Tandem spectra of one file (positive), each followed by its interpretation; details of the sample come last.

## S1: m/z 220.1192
220.1192 (100, C10H14N5O+ precursor), 148.0619 (17, C6H6N5+ loss of C4H8O), 202.1090 (9, C10H12N5+ loss of H2O), 160.0617 (7, C7H6N5+ loss of C3H8O), 72.0810 (6, C4H10N+ loss of C6H4N4O), 86.0965 (4), 150.9511 (3), 74.0602 (2, C3H8NO+ loss of C7H6N4), 134.9564 (2), 136.0620 (2, C5H6N5+ loss of C5H8O), 178.9462 (2), 120.0657 (2), 84.0445 (2, C4H6NO+ loss of C6H8N4), 138.0553 (1), 101.0597 (1), 174.1127 (1), 149.0651 (1), 203.1124 (1), 102.0550 (1), 126.0552 (1), 90.0549 (1), 130.0501 (1)
Interpretation: Likely Zeatin, CC(=CCNc1nc[nH]c2ncnc1-2)CO or a close isomer (C10H13N5O, [M+H]+). Confidence 0.78. Elutes at 0.3 min.
Candidates for C10H13N5O [M+H]+, with the chance of each: Zeatin, CC(=CCNc1nc[nH]c2ncnc1-2)CO, p=0.49 | 1-(7H-purin-6-yl)piperidin-4-ol, OC1CCN(c2ncnc3nc[nH]c23)CC1, p=0.06 | something else, p=0.45

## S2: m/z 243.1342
198.1242 (100), 70.0655 (83, C4H8N+ loss of C7H11NO4), 128.0708 (81, C6H10NO2+ loss of C5H9NO2), 243.1338 (76, C11H19N2O4+ precursor), 116.0707 (69, C5H10NO2+ loss of C6H9NO2), 84.0809 (55, C5H10N+ loss of C6H9NO4), 86.0965 (46, C5H12N+ loss of C6H7NO4), 186.1128 (34, C9H16NO3+ loss of C2H3NO), 225.1235 (33, C11H17N2O3+ loss of H2O), 100.0757 (33, C5H10NO+ loss of C6H9NO3), 114.0915 (33, C6H12NO+ loss of C5H7NO3), 156.0656 (28, C7H10NO3+ loss of C4H9NO), 101.0598 (27, C5H9O2+ loss of C6H10N2O2), 72.0811 (25, C4H10N+ loss of C7H9NO4), 175.1192 (24), 158.0924 (22), 227.1025 (21, C10H15N2O4+ loss of CH4), 84.0445 (21, C4H6NO+ loss of C7H13NO3), 212.1033 (20), 55.0547 (20, C4H7+ loss of C7H12N2O4), 225.0863 (19), 224.0917 (19)
Interpretation: Ion C11H19N2O4+, likely [M+H]+ of C11H18N2O4; structure open. Confidence 0.96. Elutes at 0.4 min.
Candidates for C11H18N2O4 [M+H]+, with the chance of each: NCCCCC(=O)C(=O)N1CCCC1C(=O)O (in silico), p=0.13 | CC(CCC(N)=O)C(=O)N1CCCC1C(=O)O, p=0.04 | something else, p=0.83

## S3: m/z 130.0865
98.0601 (100, C5H8NO+ loss of CH4O), 84.0445 (83, C4H6NO+ loss of C2H6O), 71.0494 (83, C4H7O+ loss of C2H5NO), 130.0865 (49, C6H12NO2+ precursor), 86.0965 (37, C5H12N+ loss of CO2), 70.0654 (24, C4H8N+ loss of C2H4O2), 84.0809 (23, C5H10N+ loss of CH2O2), 113.9638 (20), 56.0500 (17, C3H6N+ loss of C3H6O2), 87.0041 (16), 97.0076 (10), 72.9374 (9), 113.0598 (6, C6H9O2+ loss of NH3), 55.0183 (6, C3H3O+ loss of C3H9NO), 85.0648 (6, C5H9O+ loss of CH3NO), 83.0493 (5, C5H7O+ loss of CH5NO), 99.0635 (5), 107.9505 (5), 74.0239 (5, C2H4NO2+ loss of C4H8), 67.0546 (4, C5H7+ loss of CH5NO2)
Interpretation: Ion C6H12NO2+, likely [M+H]+ of C6H11NO2; structure open. Confidence 0.74. Elutes at 0.6 min.

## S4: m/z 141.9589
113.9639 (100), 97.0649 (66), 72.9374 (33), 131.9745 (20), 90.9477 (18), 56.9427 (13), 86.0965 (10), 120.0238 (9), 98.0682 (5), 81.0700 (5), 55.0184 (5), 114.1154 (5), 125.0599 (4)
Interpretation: Likely iron adduct ion: FeC3H4NO2+. Confidence 0.97. Elutes at 0.7 min.

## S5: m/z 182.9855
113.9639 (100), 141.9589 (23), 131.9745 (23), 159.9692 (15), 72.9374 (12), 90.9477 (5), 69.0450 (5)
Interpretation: Likely inorganic or metal-containing ion. Confidence 0.80. Elutes at 0.7 min.

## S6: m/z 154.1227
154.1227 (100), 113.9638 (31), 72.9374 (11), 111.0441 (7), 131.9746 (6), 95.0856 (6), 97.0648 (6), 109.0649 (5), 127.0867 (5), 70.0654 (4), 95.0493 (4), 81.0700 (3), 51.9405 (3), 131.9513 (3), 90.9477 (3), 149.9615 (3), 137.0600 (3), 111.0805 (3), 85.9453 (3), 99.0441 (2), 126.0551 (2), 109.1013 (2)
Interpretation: Tentative composition C9H16NO+. This scan alone may not settle the call. Elutes at 0.8 min.

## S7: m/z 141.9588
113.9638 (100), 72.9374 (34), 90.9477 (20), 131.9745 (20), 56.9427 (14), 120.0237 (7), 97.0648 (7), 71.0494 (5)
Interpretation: Likely inorganic or metal-containing ion. Confidence 0.80. Elutes at 0.9 min.

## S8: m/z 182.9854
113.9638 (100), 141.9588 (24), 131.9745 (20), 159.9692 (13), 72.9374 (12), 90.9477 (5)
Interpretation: Likely inorganic or metal-containing ion. Confidence 0.80. Elutes at 0.9 min.

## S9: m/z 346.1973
72.0810 (100, C4H10N+), 118.0863 (75, C5H12NO2+), 183.1131 (69, C9H15N2O2+ loss of C6H13NO4), 201.1237 (53, C9H17N2O3+ loss of C6H11NO3), 167.0816 (41, C8H11N2O2+ loss of C7H17NO4), 189.0872 (25, C7H13N2O4+ loss of C8H15NO2), 217.0819 (23, C8H13N2O5+ loss of C7H15NO), 86.0965 (19, C5H12N+), 84.0445 (16, C4H6NO+), 102.0550 (15, C4H8NO2+), 132.1021 (13, C6H14NO2+), 171.0764 (13, C7H11N2O3+ loss of C8H17NO3), 211.1080 (12, C10H15N2O3+ loss of C5H13NO3), 138.0917 (10, C8H12NO+), 156.1020 (10, C8H14NO2+ loss of C7H14N2O4), 126.0552 (9, C6H8NO2+), 258.1125 (9), 229.1185 (9, C10H17N2O4+ loss of C5H11NO2), 154.0498 (9, C7H8NO3+ loss of C8H20N2O3), 74.0603 (8, C3H8NO+), 84.0808 (8, C5H10N+), 184.1165 (7)
Interpretation: [M+H]+ of C15H27N3O6; a weak lead is Glu-Val-Val, CC(C)C(NC(=O)C(NC(=O)C(N)CCC(=O)O)C(C)C)C(=O)O or something close to it. Confidence 0.60. Elutes at 0.9 min.
Candidates for C15H27N3O6 [M+H]+, with the chance of each: Glu-Val-Val, CC(C)C(NC(=O)C(NC(=O)C(N)CCC(=O)O)C(C)C)C(=O)O, p=0.60 | something else, p=0.40

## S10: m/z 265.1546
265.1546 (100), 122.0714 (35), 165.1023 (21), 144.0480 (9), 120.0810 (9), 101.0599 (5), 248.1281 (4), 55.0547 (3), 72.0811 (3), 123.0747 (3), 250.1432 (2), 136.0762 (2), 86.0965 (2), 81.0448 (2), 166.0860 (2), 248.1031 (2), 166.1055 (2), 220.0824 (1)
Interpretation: Tentative composition C14H21N2O3+. This scan alone may not settle the call. Elutes at 0.9 min.

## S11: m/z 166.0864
84.9598 (100), 120.0810 (77, C8H10N+ loss of CH2O2), 59.0496 (27, C3H7O+ loss of C6H5NO), 71.0494 (22, C4H7O+ loss of C5H5NO), 102.9703 (11), 109.0650 (9, C7H9O+ loss of C2H3NO), 125.0599 (7, C7H9O2+ loss of C2H3N), 121.0843 (6), 107.0856 (6, C8H11+ loss of CHNO2), 143.9970 (6), 85.0649 (6, C5H9O+ loss of C4H3NO), 166.0866 (6, C9H12NO2+ precursor), 121.0649 (5, C8H9O+ loss of CH3NO), 107.0493 (5, C7H7O+ loss of C2H5NO), 89.0598 (5), 125.9863 (5), 121.1013 (4), 93.0699 (4, C7H9+ loss of C2H3NO2)
Interpretation: Composition C9H12NO2+; not identified further. Possibly formed in the source. Confidence 1.00. Elutes at 0.9 min.

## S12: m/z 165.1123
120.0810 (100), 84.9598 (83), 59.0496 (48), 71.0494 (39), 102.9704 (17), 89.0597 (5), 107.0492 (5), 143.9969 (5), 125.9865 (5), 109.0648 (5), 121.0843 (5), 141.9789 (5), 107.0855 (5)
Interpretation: Low-mass fragments fit 120.0810 C8H10N+, 89.0597 C4H9O2+, 59.0496 C3H7O+. Possible markers: 120.0810 (phenylalanine immonium). No formula scored well. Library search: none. Elutes at 1.0 min.

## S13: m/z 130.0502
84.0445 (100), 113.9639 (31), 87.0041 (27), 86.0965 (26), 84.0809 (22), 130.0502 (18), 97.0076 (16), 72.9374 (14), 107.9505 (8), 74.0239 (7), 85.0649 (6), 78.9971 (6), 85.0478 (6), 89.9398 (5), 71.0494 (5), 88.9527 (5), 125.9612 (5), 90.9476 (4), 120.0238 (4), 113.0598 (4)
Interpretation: Ion C5H8NO3+, likely [M+H]+ of C5H7NO3; structure open. Some main peaks are unassigned, so the spectrum may be mixed. Elutes at 1.0 min.

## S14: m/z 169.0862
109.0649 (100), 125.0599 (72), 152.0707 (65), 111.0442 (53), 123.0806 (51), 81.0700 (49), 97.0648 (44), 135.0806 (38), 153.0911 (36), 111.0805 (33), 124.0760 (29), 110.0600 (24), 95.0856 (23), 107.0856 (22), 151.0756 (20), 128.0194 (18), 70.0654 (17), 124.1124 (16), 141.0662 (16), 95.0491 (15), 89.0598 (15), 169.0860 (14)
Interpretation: Precursor loses H2O to 151.0756, CH2O2 to 123.0806, C2H4O2 to 109.0649, C2H2O3 to 95.0856. Low-mass fragments fit 141.0662 C6H9N2O2+, 135.0806 C9H11O+, 125.0599 C7H9O2+, 124.0760 C7H10NO+, 123.0806 C8H11O+, 111.0805 C7H11O+, 111.0442 C6H7O2+, 110.0600 C6H8NO+, 109.0649 C7H9O+, 107.0856 C8H11+, 97.0648 C6H9O+, 95.0856 C7H11+, 95.0491 C6H7O+, 89.0598 C4H9O2+, 81.0700 C6H9+. No formula scored well. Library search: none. Elutes at 1.0 min.

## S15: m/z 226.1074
226.1074 (100, C11H16NO4+ precursor), 126.0552 (53, C6H8NO2+ loss of C5H8O2), 207.1131 (45), 114.0915 (29, C6H12NO+ loss of C5H4O3), 101.0598 (24, C5H9O2+ loss of C6H7NO2), 210.1128 (15), 161.1073 (14), 208.1166 (14), 55.0547 (13, C4H7+ loss of C7H9NO4), 136.0761 (11, C8H10NO+ loss of C3H6O3), 182.0816 (11, C9H12NO3+ loss of C2H4O), 210.0526 (9), 96.0057 (8), 182.0580 (7, C9H10O4+•), 164.0709 (6, C9H10NO2+ loss of C2H6O2), 83.0494 (6, C5H7O+ loss of C6H9NO3), 86.0964 (5, C5H12N+ loss of C6H4O4), 70.0654 (5, C4H8N+ loss of C7H8O4), 162.1107 (5), 127.0585 (4), 209.0922 (4), 113.9638 (4)
Interpretation: Ion C11H16NO4+, likely [M+H]+ of C11H15NO4; structure open. Confidence 0.77. Elutes at 1.0 min.
Candidates for C11H15NO4 [M+H]+, with the chance of each: 5-(3-hydroxy-2-methyl-4-oxo-1-pyridinyl)pentanoic acid, Cc1c(O)c(=O)ccn1CCCCC(=O)O, p=0.17 | something else, p=0.83

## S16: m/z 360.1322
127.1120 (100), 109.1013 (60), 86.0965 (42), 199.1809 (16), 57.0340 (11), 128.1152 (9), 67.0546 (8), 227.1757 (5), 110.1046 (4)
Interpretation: Low-mass fragments fit 127.1120 C8H15O+, 109.1013 C8H13+, 86.0965 C5H12N+, 67.0546 C5H7+, 57.0340 C3H5O+. Possible markers: 86.0965 (leucine or isoleucine immonium). Formula candidates: C12H26NO9S+ 0.35. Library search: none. Elutes at 1.0 min.

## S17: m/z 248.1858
120.0810 (100, C8H10N+ loss of C4H16O4), 102.0551 (42, C4H8NO2+ loss of C8H18O2), 136.0736 (36), 167.1065 (25, C10H15O2+ loss of C2H11NO2), 85.0648 (21, C5H9O+ loss of C7H17NO3), 124.0872 (20), 224.9274 (20), 230.1384 (19), 186.1130 (17, C9H16NO3+ loss of C3H10O), 160.0757 (15), 184.1338 (12, C10H18NO2+ loss of C2H8O2), 178.0860 (11), 112.0758 (11, C6H10NO+ loss of C6H16O3), 185.1172 (11, C10H17O3+ loss of C2H9NO), 130.0865 (10, C6H12NO2+ loss of C6H14O2), 231.1131 (10), 146.0965 (9, C10H12N+ loss of C2H14O4), 203.1183 (8), 101.0599 (8, C5H9O2+ loss of C7H17NO2), 195.1024 (8), 100.0757 (8, C5H10NO+ loss of C7H16O3), 170.1176 (7, C9H16NO2+ loss of C3H10O2)
Interpretation: Tentative composition C12H26NO4+. Confidence 0.65. Elutes at 1.1 min.

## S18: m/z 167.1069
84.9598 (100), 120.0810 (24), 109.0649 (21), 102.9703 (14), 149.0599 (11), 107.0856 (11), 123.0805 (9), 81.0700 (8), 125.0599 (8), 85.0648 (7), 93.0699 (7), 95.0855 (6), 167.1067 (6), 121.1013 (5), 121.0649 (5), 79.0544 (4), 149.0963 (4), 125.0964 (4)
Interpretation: Precursor loses C2H4O2 to 107.0856. Low-mass fragments fit 125.0599 C7H9O2+, 123.0805 C8H11O+, 121.1013 C9H13+, 120.0810 C8H10N+, 109.0649 C7H9O+, 107.0856 C8H11+, 95.0855 C7H11+, 93.0699 C7H9+, 85.0648 C5H9O+, 81.0700 C6H9+. Possible markers: 120.0810 (phenylalanine immonium). No formula scored well. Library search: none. Elutes at 1.2 min.

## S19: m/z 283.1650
283.1652 (100, C14H23N2O4+ precursor), 103.0391 (21, C4H7O3+ loss of C10H16N2O), 123.0554 (14, C6H7N2O+ loss of C8H16O3), 183.1131 (13, C9H15N2O2+ loss of C5H8O2), 83.0605 (12, C4H7N2+), 87.0441 (9, C4H7O2+ loss of C10H16N2O2), 221.1021 (8), 103.0754 (8, C5H11O2+ loss of C9H12N2O2), 267.1448 (6), 101.0598 (6, C5H9O2+ loss of C9H14N2O2), 89.0596 (4), 147.0656 (4, C6H11O4+ loss of C8H12N2), 199.1189 (3), 55.0547 (3, C4H7+), 59.0496 (3, C3H7O+), 119.0705 (3, C5H11O3+ loss of C9H12N2O), 249.1349 (3), 140.0709 (2, C7H10NO2+ loss of C7H13NO2), 240.1343 (2), 70.0654 (2, C4H8N+), 184.1165 (2), 91.8884 (2)
Interpretation: Ion C14H23N2O4+, likely [M+H]+ of C14H22N2O4; structure open. This scan alone may not settle the call. Confidence 0.75. Elutes at 1.2 min.

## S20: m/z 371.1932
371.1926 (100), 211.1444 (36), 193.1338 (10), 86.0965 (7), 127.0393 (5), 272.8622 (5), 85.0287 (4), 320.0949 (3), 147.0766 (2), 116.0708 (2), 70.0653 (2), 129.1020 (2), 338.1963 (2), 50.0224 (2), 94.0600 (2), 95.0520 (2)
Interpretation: Low-mass fragments fit 147.0766 C5H11N2O3+, 127.0393 C6H7O3+, 116.0708 C5H10NO2+, 86.0965 C5H12N+, 85.0287 C4H5O2+, 70.0653 C4H8N+. Possible markers: 86.0965 (leucine or isoleucine immonium). No formula scored well. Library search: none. Elutes at 1.2 min.

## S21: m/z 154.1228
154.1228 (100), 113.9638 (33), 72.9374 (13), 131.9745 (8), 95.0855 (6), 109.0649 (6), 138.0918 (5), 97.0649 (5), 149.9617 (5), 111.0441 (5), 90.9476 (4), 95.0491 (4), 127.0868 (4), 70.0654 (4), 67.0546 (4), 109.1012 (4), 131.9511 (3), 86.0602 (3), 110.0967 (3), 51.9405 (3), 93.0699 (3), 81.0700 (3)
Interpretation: Tentative composition C9H16NO+. Elutes at 1.2 min.

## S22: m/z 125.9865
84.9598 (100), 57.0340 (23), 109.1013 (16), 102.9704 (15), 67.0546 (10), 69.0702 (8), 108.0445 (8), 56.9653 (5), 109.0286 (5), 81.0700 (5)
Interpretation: Likely calcium adduct ion: CaC3H4NO2+. Confidence 0.79. Elutes at 1.2 min.

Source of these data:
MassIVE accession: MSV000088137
